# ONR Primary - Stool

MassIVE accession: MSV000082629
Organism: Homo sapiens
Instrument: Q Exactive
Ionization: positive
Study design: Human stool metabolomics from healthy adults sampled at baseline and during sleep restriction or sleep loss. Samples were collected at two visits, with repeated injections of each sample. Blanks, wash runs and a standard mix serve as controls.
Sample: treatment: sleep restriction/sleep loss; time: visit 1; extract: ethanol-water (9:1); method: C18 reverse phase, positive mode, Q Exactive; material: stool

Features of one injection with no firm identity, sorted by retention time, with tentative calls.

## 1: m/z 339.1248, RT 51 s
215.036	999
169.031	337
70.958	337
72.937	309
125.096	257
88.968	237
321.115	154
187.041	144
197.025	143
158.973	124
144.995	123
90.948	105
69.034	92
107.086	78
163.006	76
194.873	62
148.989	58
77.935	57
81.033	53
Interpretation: Likely iron adduct ion: FeC16H27O4+. Confidence 0.82.

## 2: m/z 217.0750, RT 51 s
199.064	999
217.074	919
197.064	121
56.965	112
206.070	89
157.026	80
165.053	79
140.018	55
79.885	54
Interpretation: Neutral losses: H2O to 199.064. Candidate ion formulas, none certain: C7H13N4O2S+, score 0.15.

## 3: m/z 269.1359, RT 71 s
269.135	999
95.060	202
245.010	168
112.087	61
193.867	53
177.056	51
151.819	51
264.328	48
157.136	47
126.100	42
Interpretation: Fragments with one fitting formula: 112.087 C5H10N3+, 95.060 C5H7N2+.

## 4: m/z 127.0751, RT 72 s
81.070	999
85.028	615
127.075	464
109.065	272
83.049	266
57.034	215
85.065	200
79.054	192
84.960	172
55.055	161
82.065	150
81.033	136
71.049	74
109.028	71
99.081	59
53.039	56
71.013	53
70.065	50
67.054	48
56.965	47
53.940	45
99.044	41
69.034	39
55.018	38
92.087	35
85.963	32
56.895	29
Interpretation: Likely formula C7H10O2 ([M+H]+, ion C7H11O2+). Confidence 0.77.
Peak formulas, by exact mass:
- m/z 127.075 C7H11O2+ precursor
- m/z 109.065 C7H9O+
- m/z 99.081 C6H11O+
- m/z 99.044 C5H7O2+
- m/z 85.065 C5H9O+
- m/z 85.028 C4H5O2+
- m/z 83.049 C5H7O+
- m/z 81.070 C6H9+
- m/z 81.033 C5H5O+
- m/z 79.054 C6H7+
- m/z 71.049 C4H7O+
- m/z 71.013 C3H3O2+
- m/z 67.054 C5H7+
- m/z 57.034 C3H5O+
- m/z 55.055 C4H7+
- m/z 53.039 C4H5+
Ranked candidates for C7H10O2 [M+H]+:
- 2-oxohept-3-enal, CCCC=CC(=O)C=O, p=0.04
- 5-propylfuran-3-one, CCCC1=CC(=O)CO1, p=0.04
- 2-propylbut-2-enedial, CCCC(C=O)=CC=O, p=0.04
- 4-oxohept-2-enal, CCCC(=O)C=CC=O, p=0.04
- other, p=0.84

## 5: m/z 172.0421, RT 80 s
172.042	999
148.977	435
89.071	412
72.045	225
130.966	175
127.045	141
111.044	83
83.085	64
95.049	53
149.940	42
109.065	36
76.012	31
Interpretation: Fragments with one fitting formula: 111.044 C6H7O2+, 95.049 C6H7O+, 72.045 C3H6NO+.

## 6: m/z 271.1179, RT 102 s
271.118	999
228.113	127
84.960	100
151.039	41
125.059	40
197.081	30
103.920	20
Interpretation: Neutral losses: HNCO to 228.113, C6H10O4 to 125.059. Fragments with one fitting formula: 125.059 C7H9O2+.

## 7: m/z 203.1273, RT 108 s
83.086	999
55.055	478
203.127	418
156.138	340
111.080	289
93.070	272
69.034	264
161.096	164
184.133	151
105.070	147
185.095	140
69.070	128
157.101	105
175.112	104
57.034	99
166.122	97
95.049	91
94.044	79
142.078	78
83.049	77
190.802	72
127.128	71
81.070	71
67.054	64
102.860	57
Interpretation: Ion formula probably C10H19O4+. This ion alone may not settle the call. Confidence 0.80.
Peak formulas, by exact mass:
- m/z 203.127 C10H19O4+ precursor
- m/z 111.080 C7H11O+
- m/z 105.070 C8H9+
- m/z 95.049 C6H7O+
- m/z 93.070 C7H9+
- m/z 83.086 C6H11+
- m/z 83.049 C5H7O+
- m/z 81.070 C6H9+
- m/z 69.070 C5H9+
- m/z 69.034 C4H5O+
- m/z 67.054 C5H7+
- m/z 57.034 C3H5O+
- m/z 55.055 C4H7+

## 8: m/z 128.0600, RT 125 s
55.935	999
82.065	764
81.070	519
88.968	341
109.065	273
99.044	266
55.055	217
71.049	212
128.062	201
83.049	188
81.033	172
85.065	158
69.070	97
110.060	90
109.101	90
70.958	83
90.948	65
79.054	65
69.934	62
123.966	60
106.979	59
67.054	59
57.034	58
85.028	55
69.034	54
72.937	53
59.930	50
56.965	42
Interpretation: Fragments with one fitting formula: 83.049 C5H7O+, 82.065 C5H8N+, 81.033 C5H5O+, 79.054 C6H7+, 71.049 C4H7O+, 69.034 C4H5O+, 67.054 C5H7+, 57.034 C3H5O+, 55.055 C4H7+.

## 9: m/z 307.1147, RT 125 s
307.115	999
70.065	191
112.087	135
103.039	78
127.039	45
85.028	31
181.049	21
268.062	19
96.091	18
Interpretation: Candidate ion formulas, none certain: C12H15N6O4+, score 0.50. If right, neutral C12H14N6O4, [M+H]+. Under C12H15N6O4+: assigned ions: 127.039 C6H7O3+, 112.087 C5H10N3+, 103.039 C4H7O3+, 85.028 C4H5O2+, 70.065 C4H8N+.

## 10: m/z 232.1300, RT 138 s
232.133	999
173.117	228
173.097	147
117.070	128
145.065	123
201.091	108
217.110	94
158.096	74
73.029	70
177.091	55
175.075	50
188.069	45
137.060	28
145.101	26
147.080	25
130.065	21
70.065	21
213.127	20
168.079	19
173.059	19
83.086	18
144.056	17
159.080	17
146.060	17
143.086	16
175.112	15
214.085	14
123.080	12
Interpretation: Likely formula C14H17NO2 ([M+H]+, ion C14H18NO2+). Confidence 0.74.
Peak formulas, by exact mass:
- m/z 232.133 C14H18NO2+ precursor
- m/z 217.110 C13H15NO2+•
- m/z 201.091 C13H13O2+
- m/z 177.091 C11H13O2+
- m/z 175.112 C12H15O+
- m/z 175.075 C11H11O2+
- m/z 173.097 C12H13O+
- m/z 173.059 C11H9O2+
- m/z 159.080 C11H11O+
- m/z 158.096 C11H12N+
- m/z 147.080 C10H11O+
- m/z 146.060 C9H8NO+
- m/z 145.101 C11H13+
- m/z 145.065 C10H9O+
- m/z 143.086 C11H11+
- m/z 137.060 C8H9O2+
- m/z 130.065 C9H8N+
- m/z 117.070 C9H9+
- m/z 83.086 C6H11+
- m/z 73.029 C3H5O2+
- m/z 70.065 C4H8N+

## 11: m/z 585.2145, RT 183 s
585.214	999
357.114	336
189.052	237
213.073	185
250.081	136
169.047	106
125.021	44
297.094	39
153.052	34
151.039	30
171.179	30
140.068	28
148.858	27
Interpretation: Likely formula C25H38O14 ([M+Na]+, ion C25H38NaO14+). Likely class: Saccharolipids. Confidence 0.97.
Peak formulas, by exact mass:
- m/z 585.214 C25H38NaO14+ precursor
- m/z 297.094 C12H18NaO7+
- m/z 250.081 C11H15NaO5+•
- m/z 213.073 C8H14NaO5+
- m/z 189.052 C9H10NaO3+
- m/z 169.047 C6H10NaO4+
- m/z 153.052 C6H10NaO3+
- m/z 151.039 C8H7O3+
- m/z 125.021 C4H6NaO3+
Ranked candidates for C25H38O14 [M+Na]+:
- CCOC(=O)CC(C)(O)CC(=O)OCC1OC(Oc2c(OC)cc(CC(O)CO)cc2OC)C(O)C(O)C1O (in silico), p=0.18
- other, p=0.82

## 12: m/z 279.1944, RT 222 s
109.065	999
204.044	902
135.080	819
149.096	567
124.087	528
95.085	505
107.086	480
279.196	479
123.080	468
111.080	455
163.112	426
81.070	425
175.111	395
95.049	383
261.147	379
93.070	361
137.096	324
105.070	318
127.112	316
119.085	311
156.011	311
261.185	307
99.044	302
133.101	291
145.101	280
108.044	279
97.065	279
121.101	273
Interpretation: Likely formula C17H26O3 ([M+H]+, ion C17H27O3+). Confidence 0.84.
Peak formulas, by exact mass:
- m/z 279.196 C17H27O3+ precursor
- m/z 261.185 C17H25O2+
- m/z 175.111 C12H15O+
- m/z 163.112 C11H15O+
- m/z 149.096 C10H13O+
- m/z 145.101 C11H13+
- m/z 137.096 C9H13O+
- m/z 133.101 C10H13+
- m/z 127.112 C8H15O+
- m/z 119.085 C9H11+
- m/z 111.080 C7H11O+
- m/z 109.065 C7H9O+
- m/z 107.086 C8H11+
- m/z 105.070 C8H9+
- m/z 99.044 C5H7O2+
- m/z 97.065 C6H9O+
- m/z 95.085 C7H11+
- m/z 95.049 C6H7O+
- m/z 93.070 C7H9+
- m/z 81.070 C6H9+

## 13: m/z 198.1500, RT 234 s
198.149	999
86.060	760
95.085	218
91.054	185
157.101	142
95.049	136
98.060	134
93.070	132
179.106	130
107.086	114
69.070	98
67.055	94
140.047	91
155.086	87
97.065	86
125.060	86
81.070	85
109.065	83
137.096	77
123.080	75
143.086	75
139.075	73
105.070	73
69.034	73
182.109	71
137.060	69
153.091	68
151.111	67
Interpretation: Fragments with one fitting formula: 151.111 C10H15O+, 137.096 C9H13O+, 125.060 C7H9O2+, 109.065 C7H9O+, 107.086 C8H11+, 98.060 C5H8NO+, 97.065 C6H9O+, 95.085 C7H11+, 95.049 C6H7O+, 93.070 C7H9+, 86.060 C4H8NO+, 81.070 C6H9+, 69.070 C5H9+, 69.034 C4H5O+, 67.055 C5H7+.

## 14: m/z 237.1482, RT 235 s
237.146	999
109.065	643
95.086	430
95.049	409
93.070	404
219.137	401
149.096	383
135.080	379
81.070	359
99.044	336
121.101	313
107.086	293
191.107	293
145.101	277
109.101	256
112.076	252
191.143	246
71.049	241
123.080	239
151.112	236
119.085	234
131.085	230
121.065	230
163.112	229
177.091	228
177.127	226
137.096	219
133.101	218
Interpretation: Neutral losses: H2O to 219.137, CH2O2 to 191.143, C2H6O to 191.107, C2H4O2 to 177.127. Fragments with one fitting formula: 163.112 C11H15O+, 151.112 C10H15O+, 149.096 C10H13O+, 145.101 C11H13+, 137.096 C9H13O+, 133.101 C10H13+, 131.085 C10H11+, 121.065 C8H9O+, 119.085 C9H11+, 109.101 C8H13+, 109.065 C7H9O+, 107.086 C8H11+, 99.044 C5H7O2+, 95.086 C7H11+, 95.049 C6H7O+, 93.070 C7H9+, 81.070 C6H9+, 71.049 C4H7O+.

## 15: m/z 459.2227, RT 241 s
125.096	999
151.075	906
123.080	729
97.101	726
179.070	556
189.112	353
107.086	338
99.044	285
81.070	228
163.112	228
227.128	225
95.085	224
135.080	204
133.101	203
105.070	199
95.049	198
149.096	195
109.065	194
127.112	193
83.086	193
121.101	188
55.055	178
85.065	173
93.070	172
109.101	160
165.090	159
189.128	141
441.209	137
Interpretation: Likely formula C22H34O10 ([M+H]+, ion C22H35O10+). Confidence 0.83.
Peak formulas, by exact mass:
- m/z 227.128 C12H19O4+
- m/z 189.128 C13H17O+
- m/z 189.112 C9H17O4+
- m/z 179.070 C10H11O3+
- m/z 165.090 C10H13O2+
- m/z 163.112 C11H15O+
- m/z 151.075 C9H11O2+
- m/z 149.096 C10H13O+
- m/z 133.101 C10H13+
- m/z 127.112 C8H15O+
- m/z 109.101 C8H13+
- m/z 109.065 C7H9O+
- m/z 107.086 C8H11+
- m/z 105.070 C8H9+
- m/z 99.044 C5H7O2+
- m/z 97.101 C7H13+
- m/z 95.085 C7H11+
- m/z 95.049 C6H7O+
- m/z 93.070 C7H9+
- m/z 85.065 C5H9O+
- m/z 83.086 C6H11+
- m/z 81.070 C6H9+
- m/z 55.055 C4H7+

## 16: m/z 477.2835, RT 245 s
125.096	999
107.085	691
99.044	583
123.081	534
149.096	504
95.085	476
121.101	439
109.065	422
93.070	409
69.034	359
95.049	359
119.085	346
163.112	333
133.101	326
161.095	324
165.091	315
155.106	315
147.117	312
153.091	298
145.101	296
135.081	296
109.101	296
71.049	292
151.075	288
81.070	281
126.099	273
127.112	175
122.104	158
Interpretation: Candidate ion formulas, none certain: C27H41O7+, score 0.87. If right, neutral C27H40O7, [M+H]+. Under C27H41O7+: fragment formulas: 165.091 C10H13O2+, 163.112 C11H15O+, 161.095 C11H13O+, 155.106 C9H15O2+, 153.091 C9H13O2+, 151.075 C9H11O2+, 149.096 C10H13O+, 147.117 C11H15+, 145.101 C11H13+, 133.101 C10H13+, 127.112 C8H15O+, 119.085 C9H11+, 109.101 C8H13+, 109.065 C7H9O+, 107.085 C8H11+, 99.044 C5H7O2+, 95.085 C7H11+, 95.049 C6H7O+, 93.070 C7H9+, 81.070 C6H9+, 71.049 C4H7O+, 69.034 C4H5O+. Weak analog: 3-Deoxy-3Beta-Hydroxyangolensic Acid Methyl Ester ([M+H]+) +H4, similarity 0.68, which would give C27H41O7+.

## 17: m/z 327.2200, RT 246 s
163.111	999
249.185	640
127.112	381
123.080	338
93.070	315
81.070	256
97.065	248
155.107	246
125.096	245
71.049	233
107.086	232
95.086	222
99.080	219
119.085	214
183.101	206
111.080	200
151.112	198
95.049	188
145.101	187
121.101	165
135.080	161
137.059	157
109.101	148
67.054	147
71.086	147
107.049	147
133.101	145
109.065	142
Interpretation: Fragments with one fitting formula: 163.111 C11H15O+, 151.112 C10H15O+, 133.101 C10H13+, 127.112 C8H15O+, 119.085 C9H11+, 111.080 C7H11O+, 109.101 C8H13+, 109.065 C7H9O+, 107.086 C8H11+, 107.049 C7H7O+, 99.080 C6H11O+, 97.065 C6H9O+, 95.086 C7H11+, 95.049 C6H7O+, 93.070 C7H9+, 81.070 C6H9+, 71.086 C5H11+, 71.049 C4H7O+, 67.054 C5H7+.

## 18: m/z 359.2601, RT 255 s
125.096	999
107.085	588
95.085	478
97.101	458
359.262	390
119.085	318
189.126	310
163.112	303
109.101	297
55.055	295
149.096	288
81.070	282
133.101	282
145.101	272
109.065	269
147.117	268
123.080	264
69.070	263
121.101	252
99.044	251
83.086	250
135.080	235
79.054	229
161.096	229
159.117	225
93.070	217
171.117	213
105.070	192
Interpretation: Fragments with one fitting formula: 159.117 C12H15+, 149.096 C10H13O+, 147.117 C11H15+, 145.101 C11H13+, 133.101 C10H13+, 119.085 C9H11+, 109.101 C8H13+, 109.065 C7H9O+, 107.085 C8H11+, 105.070 C8H9+, 99.044 C5H7O2+, 97.101 C7H13+, 95.085 C7H11+, 93.070 C7H9+, 83.086 C6H11+, 81.070 C6H9+, 79.054 C6H7+, 69.070 C5H9+, 55.055 C4H7+. Candidate ion formulas, none certain: C20H39O3S+, score 0.37.

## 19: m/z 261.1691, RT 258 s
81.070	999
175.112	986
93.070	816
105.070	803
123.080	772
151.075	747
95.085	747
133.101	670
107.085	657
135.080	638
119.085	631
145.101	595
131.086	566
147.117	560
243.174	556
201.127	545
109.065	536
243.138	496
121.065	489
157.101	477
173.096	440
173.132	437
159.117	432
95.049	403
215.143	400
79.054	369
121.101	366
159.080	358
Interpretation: Ion formula probably C13H25O5+. Confidence 0.88.
Peak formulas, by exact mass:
- m/z 175.112 C12H15O+
- m/z 173.096 C12H13O+
- m/z 159.117 C12H15+
- m/z 159.080 C11H11O+
- m/z 157.101 C12H13+
- m/z 147.117 C11H15+
- m/z 145.101 C11H13+
- m/z 133.101 C10H13+
- m/z 131.086 C10H11+
- m/z 121.065 C8H9O+
- m/z 119.085 C9H11+
- m/z 109.065 C7H9O+
- m/z 107.085 C8H11+
- m/z 105.070 C8H9+
- m/z 95.085 C7H11+
- m/z 95.049 C6H7O+
- m/z 93.070 C7H9+
- m/z 81.070 C6H9+
- m/z 79.054 C6H7+
